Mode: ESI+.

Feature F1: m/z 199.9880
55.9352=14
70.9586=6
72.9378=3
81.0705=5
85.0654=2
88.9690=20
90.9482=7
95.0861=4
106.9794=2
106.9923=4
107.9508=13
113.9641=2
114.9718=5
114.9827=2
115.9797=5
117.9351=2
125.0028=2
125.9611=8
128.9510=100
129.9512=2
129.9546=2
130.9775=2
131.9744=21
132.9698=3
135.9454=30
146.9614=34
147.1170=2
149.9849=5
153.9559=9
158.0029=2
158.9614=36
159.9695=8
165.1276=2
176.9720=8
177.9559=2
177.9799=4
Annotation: Reads as inorganic or metal-containing ion. Estimated probability 0.80. Elutes at 227 s.

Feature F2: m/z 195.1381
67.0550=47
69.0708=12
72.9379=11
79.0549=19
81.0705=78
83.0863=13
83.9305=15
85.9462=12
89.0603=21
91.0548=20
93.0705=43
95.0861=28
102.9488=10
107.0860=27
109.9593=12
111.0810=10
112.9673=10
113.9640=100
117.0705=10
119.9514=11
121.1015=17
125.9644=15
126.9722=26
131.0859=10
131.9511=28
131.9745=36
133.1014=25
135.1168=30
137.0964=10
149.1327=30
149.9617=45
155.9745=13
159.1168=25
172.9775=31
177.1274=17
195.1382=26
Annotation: Composition C12H19O2+; not identified further. Estimated probability 1.00. Elutes at 232 s.
Fragment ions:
  195.1382 = precursor
  177.1274 = C12H17O+ (H2O lost)
  159.1168 = C12H15+ (2 H2O lost)
  149.1327 = C11H17+ (CH2O2 lost)
  137.0964 = C9H13O+ (C3H6O lost)
  135.1168 = C10H15+ (C2H4O2 lost)
  133.1014 = C10H13+ (C2H6O2 lost)
  131.0859 = C10H11+ (C2H8O2 lost)
  121.1015 = C9H13+ (C3H6O2 lost)
  117.0705 = C9H9+ (C3H10O2 lost)
  111.0810 = C7H11O+ (C5H8O lost)
  107.0860 = C8H11+ (C4H8O2 lost)
  95.0861 = C7H11+
  93.0705 = C7H9+
  91.0548 = C7H7+
  83.0863 = C6H11+
  81.0705 = C6H9+
  79.0549 = C6H7+
  69.0708 = C5H9+
  67.0550 = C5H7+

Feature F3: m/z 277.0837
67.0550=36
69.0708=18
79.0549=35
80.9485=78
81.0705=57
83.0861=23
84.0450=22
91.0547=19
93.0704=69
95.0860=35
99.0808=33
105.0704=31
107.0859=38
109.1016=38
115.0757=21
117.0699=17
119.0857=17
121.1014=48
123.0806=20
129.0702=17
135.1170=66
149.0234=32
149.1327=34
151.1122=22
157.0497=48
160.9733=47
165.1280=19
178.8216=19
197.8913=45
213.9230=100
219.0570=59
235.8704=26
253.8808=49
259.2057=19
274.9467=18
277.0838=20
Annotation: Low-mass fragments fit 165.1280 C11H17O+, 157.0497 C7H9O4+, 151.1122 C10H15O+, 149.0234 C8H5O3+, 135.1170 C10H15+, 129.0702 C10H9+, 123.0806 C8H11O+, 121.1014 C9H13+, 119.0857 C9H11+, 117.0699 C9H9+, 115.0757 C6H11O2+, 109.1016 C8H13+, 107.0859 C8H11+, 105.0704 C8H9+, 99.0808 C6H11O+, 95.0860 C7H11+, 93.0704 C7H9+, 91.0547 C7H7+, 84.0450 C4H6NO+, 83.0861 C6H11+, 81.0705 C6H9+, 79.0549 C6H7+. Commonly read as 149.0234 (phthalate), 91.0547 (benzyl or tropylium), 84.0450 (glutamate or glutamine fragment), though other structures fit. Elutes at 233 s.

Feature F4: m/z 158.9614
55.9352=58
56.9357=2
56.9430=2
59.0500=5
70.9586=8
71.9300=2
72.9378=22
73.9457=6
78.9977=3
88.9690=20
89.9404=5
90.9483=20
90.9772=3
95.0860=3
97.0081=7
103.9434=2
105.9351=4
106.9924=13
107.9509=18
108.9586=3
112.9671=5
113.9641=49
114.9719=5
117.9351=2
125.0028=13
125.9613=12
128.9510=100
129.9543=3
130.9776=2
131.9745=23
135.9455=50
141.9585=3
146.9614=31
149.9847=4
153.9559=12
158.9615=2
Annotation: Reads as inorganic or metal-containing ion. Estimated probability 0.80. Elutes at 234 s.

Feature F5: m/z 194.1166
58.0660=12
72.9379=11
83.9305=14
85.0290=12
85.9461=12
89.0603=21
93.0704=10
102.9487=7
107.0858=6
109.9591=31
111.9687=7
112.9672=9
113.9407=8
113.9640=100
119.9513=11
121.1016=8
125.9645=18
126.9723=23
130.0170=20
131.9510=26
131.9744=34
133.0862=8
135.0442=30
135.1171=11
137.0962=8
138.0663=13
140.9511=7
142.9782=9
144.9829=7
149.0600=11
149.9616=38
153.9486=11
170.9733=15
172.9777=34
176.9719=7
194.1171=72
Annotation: Reads as inorganic or metal-containing ion. A better scan would help confirm this. Estimated probability 0.75. Elutes at 235 s.

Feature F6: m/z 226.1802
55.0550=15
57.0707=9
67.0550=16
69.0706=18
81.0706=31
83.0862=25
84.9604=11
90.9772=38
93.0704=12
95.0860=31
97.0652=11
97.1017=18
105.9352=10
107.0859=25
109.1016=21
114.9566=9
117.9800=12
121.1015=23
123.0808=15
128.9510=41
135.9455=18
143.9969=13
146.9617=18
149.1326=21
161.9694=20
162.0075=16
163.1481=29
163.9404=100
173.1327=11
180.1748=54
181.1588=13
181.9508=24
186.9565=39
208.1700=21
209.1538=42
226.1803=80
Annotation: Composition C13H24NO2+; not identified further. A better scan would help confirm this. Estimated probability 0.96. Elutes at 229 s.
Fragment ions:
  226.1803 = precursor
  209.1538 = C13H21O2+ (NH3 lost)
  208.1700 = C13H22NO+ (H2O lost)
  181.1588 = C12H21O+ (CH3NO lost)
  180.1748 = C12H22N+ (CH2O2 lost)
  173.1327 = C13H17+ (2 H2O + NH3 lost)
  163.1481 = C12H19+ (CH5NO2 lost)
  149.1326 = C11H17+ (C2H7NO2 lost)
  123.0808 = C8H11O+
  121.1015 = C9H13+
  109.1016 = C8H13+
  107.0859 = C8H11+
  97.1017 = C7H13+
  97.0652 = C6H9O+
  95.0860 = C7H11+
  93.0704 = C7H9+
  83.0862 = C6H11+
  81.0706 = C6H9+
  69.0706 = C5H9+
  67.0550 = C5H7+
  57.0707 = C4H9+
  55.0550 = C4H7+

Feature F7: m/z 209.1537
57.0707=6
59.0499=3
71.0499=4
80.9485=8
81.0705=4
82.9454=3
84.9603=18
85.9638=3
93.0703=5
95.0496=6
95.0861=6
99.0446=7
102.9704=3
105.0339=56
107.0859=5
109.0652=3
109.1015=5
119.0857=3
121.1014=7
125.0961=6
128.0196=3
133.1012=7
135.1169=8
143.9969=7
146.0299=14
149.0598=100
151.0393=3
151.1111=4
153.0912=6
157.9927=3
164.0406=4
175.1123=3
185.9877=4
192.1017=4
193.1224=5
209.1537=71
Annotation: Tentative composition C13H21O2+. Much of the strong signal is not assigned to this ion. Elutes at 225 s.

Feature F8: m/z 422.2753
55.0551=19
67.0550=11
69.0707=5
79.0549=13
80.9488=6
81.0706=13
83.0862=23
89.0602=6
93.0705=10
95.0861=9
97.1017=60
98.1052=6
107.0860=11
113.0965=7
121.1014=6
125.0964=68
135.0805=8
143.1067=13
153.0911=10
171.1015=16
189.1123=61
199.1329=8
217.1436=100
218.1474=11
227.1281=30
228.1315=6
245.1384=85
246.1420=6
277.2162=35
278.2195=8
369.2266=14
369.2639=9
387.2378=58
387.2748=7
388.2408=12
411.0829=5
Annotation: Tentative composition C20H40NO8+. Elutes at 231 s.
Fragment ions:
  277.2162 = C18H29O2+
  245.1384 = C12H21O5+
  227.1281 = C12H19O4+
  217.1436 = C11H21O4+
  199.1329 = C11H19O3+
  189.1123 = C9H17O4+
  171.1015 = C9H15O3+
  153.0911 = C9H13O2+
  143.1067 = C8H15O2+
  135.0805 = C9H11O+
  125.0964 = C8H13O+
  121.1014 = C9H13+
  113.0965 = C7H13O+
  107.0860 = C8H11+
  97.1017 = C7H13+
  95.0861 = C7H11+
  93.0705 = C7H9+
  89.0602 = C4H9O2+
  83.0862 = C6H11+
  81.0706 = C6H9+
  79.0549 = C6H7+
  69.0707 = C5H9+
  67.0550 = C5H7+
  55.0551 = C4H7+

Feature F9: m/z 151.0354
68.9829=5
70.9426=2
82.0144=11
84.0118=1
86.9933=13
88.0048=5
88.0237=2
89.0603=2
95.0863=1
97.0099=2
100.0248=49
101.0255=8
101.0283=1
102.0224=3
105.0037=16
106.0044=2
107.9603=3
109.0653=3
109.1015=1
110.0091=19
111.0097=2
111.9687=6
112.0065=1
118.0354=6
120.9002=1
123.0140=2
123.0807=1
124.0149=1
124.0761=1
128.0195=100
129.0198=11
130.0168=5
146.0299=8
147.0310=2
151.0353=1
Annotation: Probably not a sample metabolite as such: magnesium adduct ion, MgC5H7N2O2+. Estimated probability 0.79. Elutes at 237 s.

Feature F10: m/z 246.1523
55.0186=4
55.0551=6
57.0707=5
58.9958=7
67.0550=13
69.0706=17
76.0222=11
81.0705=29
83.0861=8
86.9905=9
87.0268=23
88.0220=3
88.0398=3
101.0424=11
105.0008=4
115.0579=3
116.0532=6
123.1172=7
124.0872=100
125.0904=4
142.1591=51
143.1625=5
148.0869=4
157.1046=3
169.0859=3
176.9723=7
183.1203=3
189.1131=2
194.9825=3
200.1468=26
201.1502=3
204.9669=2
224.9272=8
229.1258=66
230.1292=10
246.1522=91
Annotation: Composition C12H24NO2S+; not identified further. Likely class: Carboxylic acids and derivatives. Estimated probability 0.99. Elutes at 232 s.
Fragment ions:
  246.1522 = precursor
  229.1258 = C12H21O2S+ (NH3 lost)
  200.1468 = C11H22NS+ (CH2O2 lost)
  142.1591 = C9H20N+
  123.1172 = C9H15+
  116.0532 = C5H10NS+
  105.0008 = C3H5O2S+
  101.0424 = C5H9S+
  87.0268 = C4H7S+
  86.9905 = C3H3OS+
  83.0861 = C6H11+
  81.0705 = C6H9+
  76.0222 = C2H6NS+
  69.0706 = C5H9+
  67.0550 = C5H7+
  58.9958 = C2H3S+
  57.0707 = C4H9+
  55.0551 = C4H7+
  55.0186 = C3H3O+

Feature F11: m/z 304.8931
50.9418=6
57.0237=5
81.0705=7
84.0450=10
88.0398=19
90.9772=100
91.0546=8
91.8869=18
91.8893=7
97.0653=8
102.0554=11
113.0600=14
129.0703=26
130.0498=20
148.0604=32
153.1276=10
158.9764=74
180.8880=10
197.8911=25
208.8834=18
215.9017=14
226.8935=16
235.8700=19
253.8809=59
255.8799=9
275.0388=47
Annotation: Reads as inorganic or metal-containing ion. Estimated probability 0.80. Elutes at 237 s.

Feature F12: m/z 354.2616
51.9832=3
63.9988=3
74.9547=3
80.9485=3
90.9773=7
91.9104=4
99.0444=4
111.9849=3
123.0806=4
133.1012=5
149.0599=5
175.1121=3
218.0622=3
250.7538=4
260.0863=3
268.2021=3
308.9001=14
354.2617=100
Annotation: Composition C18H37NNaO4+; not identified further. Another ion of the same compound would help confirm this. Elutes at 239 s.

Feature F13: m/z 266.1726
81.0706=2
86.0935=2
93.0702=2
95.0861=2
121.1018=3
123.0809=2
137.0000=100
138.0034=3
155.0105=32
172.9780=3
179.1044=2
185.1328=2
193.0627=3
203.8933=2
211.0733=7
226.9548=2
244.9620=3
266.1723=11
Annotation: Composition C13H25NNaO3+; not identified further. Another ion of the same compound would help confirm this. Elutes at 230 s.

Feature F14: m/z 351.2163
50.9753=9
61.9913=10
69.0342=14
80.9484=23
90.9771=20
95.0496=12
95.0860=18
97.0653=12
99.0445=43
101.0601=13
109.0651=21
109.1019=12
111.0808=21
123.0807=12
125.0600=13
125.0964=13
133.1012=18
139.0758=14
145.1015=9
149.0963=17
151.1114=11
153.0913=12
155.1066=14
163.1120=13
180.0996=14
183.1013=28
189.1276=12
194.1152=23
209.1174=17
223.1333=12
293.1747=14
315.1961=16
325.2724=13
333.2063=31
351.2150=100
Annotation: Losses from the precursor: H2O to 333.2063, 2 H2O to 315.1961. Low-mass fragments fit 163.1120 C11H15O+, 149.0963 C10H13O+, 145.1015 C11H13+, 139.0758 C8H11O2+, 133.1012 C10H13+, 125.0964 C8H13O+, 125.0600 C7H9O2+, 123.0807 C8H11O+, 111.0808 C7H11O+, 109.1019 C8H13+, 109.0651 C7H9O+, 101.0601 C5H9O2+, 99.0445 C5H7O2+, 97.0653 C6H9O+, 95.0860 C7H11+, 95.0496 C6H7O+, 69.0342 C4H5O+. Elutes at 228 s.

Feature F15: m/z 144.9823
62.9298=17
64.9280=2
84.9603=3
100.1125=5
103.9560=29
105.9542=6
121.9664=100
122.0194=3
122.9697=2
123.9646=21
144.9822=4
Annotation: Reads as inorganic or metal-containing ion. Estimated probability 0.80. Elutes at 237 s.

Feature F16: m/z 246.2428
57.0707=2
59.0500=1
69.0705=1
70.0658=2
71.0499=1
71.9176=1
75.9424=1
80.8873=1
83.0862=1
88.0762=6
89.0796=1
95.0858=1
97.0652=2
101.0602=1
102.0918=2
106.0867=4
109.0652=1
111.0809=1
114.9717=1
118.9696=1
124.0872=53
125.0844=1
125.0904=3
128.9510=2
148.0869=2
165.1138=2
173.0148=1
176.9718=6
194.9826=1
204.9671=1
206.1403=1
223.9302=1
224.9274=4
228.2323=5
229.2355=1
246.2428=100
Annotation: Tentative composition C14H32NO2+. Elutes at 226 s.

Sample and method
Organism: Homo sapiens
Instrument: Q Exactive
Study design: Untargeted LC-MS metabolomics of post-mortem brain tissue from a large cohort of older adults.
This injection: material: brain tissue
Study: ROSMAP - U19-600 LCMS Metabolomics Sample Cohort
Keywords: brain
